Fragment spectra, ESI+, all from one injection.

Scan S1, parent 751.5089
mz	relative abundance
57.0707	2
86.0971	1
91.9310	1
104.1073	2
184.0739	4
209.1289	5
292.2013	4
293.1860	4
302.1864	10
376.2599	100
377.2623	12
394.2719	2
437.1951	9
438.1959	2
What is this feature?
Best ion formula, uncertain: C42H67N6O6+. Class: Benzene and substituted derivatives. RT = 123 s.
Annotated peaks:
  209.1289: C11H17N2O2+
  437.1951: C22H25N6O4+

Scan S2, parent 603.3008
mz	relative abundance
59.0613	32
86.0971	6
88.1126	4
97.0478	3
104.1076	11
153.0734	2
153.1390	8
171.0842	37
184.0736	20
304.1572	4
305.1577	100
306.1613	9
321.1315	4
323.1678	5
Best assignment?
By mass alone: 153.1390 C9H17N2+, 104.1076 C5H14NO+, 86.0971 C5H12N+, 59.0613 C2H7N2+. RT = 113 s

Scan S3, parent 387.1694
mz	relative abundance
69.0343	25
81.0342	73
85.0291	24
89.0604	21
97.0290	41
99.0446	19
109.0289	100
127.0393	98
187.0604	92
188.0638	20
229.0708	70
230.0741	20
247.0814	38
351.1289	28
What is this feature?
By mass alone: 89.0604 C4H9O2+, 85.0291 C4H5O2+, 69.0343 C4H5O+. Possible markers: 89.0604 (polyethylene glycol unit). RT = 97 s

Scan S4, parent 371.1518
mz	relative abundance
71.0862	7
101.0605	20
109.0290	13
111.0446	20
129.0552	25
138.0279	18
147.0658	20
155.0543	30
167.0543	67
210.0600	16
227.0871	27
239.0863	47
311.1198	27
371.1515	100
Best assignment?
By mass alone: 71.0862 C5H11+. RT = 96 s

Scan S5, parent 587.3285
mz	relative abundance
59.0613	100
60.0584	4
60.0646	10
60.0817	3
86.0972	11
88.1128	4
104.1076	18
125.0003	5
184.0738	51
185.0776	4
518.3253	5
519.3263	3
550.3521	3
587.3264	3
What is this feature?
By mass alone: 104.1076 C5H14NO+, 86.0972 C5H12N+, 59.0613 C2H7N2+. Possible markers: 104.1076 (choline). RT = 133 s

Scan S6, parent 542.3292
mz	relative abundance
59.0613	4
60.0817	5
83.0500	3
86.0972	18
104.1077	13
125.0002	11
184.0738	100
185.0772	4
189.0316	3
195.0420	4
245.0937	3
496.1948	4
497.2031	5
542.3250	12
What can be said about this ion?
The ion is C28H49NO7P+. Class: Glycerophospholipids. RT = 130 s.
Annotated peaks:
  60.0817: C3H10N+
  86.0972: C5H12N+
  104.1077: C5H14NO+
  125.0002: C2H6O4P+
  195.0420: C6H12O5P+
  542.3250: C28H49NO7P+ precursor

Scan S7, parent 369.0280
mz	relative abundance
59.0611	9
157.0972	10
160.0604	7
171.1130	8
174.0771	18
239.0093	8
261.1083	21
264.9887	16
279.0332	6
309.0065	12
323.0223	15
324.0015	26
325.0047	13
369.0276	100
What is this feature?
By mass alone: 59.0611 C2H7N2+. RT = 91 s

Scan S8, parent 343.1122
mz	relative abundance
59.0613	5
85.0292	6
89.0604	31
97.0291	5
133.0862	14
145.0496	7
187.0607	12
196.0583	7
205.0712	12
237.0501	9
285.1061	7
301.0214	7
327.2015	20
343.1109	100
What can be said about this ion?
By mass alone: 89.0604 C4H9O2+, 85.0292 C4H5O2+, 59.0613 C2H7N2+. Possible markers: 89.0604 (polyethylene glycol unit). RT = 99 s

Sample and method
Organism or sample type: Homo sapiens
MS platform: Q-Exactive
Preparation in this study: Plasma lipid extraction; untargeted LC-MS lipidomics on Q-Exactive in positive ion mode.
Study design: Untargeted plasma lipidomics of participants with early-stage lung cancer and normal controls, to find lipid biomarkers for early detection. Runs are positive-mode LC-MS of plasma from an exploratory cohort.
Clinical group: normal control
Method: positive mode LC-MS, Q-Exactive
Material: plasma
Dataset: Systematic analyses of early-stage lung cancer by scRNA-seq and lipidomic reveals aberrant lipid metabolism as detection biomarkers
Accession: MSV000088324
